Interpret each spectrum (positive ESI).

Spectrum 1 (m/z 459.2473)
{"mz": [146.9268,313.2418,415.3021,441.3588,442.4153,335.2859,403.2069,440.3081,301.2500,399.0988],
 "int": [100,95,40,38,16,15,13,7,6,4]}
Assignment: Best ion formula, uncertain: C21H41NaO7P+. A better scan would help confirm this. It comes off at 7.6 min.

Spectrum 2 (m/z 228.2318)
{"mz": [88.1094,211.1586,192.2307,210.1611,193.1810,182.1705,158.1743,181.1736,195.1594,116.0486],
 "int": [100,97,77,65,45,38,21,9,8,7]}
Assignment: Best ion formula, uncertain: C14H30NO+. A better scan would help confirm this. Much of the strong signal is not assigned to this ion. It comes off at 7.6 min.

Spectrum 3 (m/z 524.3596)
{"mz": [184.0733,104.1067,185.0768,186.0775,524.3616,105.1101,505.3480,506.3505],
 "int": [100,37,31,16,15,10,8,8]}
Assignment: Best ion formula, uncertain: C26H53NO7P+. The selected precursor is its M+2 isotope peak. It comes off at 7.7 min.

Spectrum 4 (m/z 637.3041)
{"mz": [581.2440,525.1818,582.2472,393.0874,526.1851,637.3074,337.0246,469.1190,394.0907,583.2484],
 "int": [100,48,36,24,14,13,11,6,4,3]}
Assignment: Mass differences fit C4H8 to 581.2440. Best ion formula, uncertain: C33H51O8P2+. It comes off at 7.7 min.
Candidates for C33H50O8P2 [M+H]+, with the chance of each: 0.47 CC(C)(C)c1ccc(OP2(=O)OCC3(CO2)COP(=O)(Oc2ccc(C(C)(C)C)cc2C(C)(C)C)OC3)c(C(C)(C)C)c1; 0.53 none of these

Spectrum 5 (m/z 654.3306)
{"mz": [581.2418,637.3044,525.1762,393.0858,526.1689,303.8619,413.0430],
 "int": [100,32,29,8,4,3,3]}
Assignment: Mass differences fit NH3 to 637.3044. Best ion formula, uncertain: C33H54NO8P2+. It comes off at 7.8 min.
Candidates for C33H50O8P2 [M+NH4]+, with the chance of each: 0.33 CC(C)(C)c1ccc(OP2(=O)OCC3(CO2)COP(=O)(Oc2ccc(C(C)(C)C)cc2C(C)(C)C)OC3)c(C(C)(C)C)c1; 0.67 none of these

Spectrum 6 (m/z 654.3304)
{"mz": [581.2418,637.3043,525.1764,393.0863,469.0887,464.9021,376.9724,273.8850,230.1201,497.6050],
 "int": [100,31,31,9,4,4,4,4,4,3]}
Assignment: Mass differences fit NH3 to 637.3043. Best ion formula, uncertain: C33H54NO8P2+. It comes off at 7.9 min.
Candidates for C33H50O8P2 [M+NH4]+, with the chance of each: 0.33 CC(C)(C)c1ccc(OP2(=O)OCC3(CO2)COP(=O)(Oc2ccc(C(C)(C)C)cc2C(C)(C)C)OC3)c(C(C)(C)C)c1; 0.67 none of these

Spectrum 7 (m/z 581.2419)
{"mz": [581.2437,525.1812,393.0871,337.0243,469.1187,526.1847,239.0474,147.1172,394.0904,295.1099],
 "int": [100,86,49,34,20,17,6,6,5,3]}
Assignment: Mass differences fit C4H8 to 525.1812. Small ions: 147.1172 C11H15+. It comes off at 7.9 min.

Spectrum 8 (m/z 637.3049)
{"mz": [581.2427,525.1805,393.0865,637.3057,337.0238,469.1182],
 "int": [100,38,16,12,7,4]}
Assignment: Mass differences fit C4H8 to 581.2427. Tentative formulas, best first: C29H49O15+, score 0.88. If right, neutral C29H48O15, [M+H]+. It comes off at 8.0 min.

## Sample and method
Organism: Homo sapiens
Method: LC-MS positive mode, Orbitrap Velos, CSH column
Extract: modified Folch chloroform/methanol
Material: plasma
Project: From prevention to disease perturbations: A multi-omic assessment of exercise and myocardial infarctions
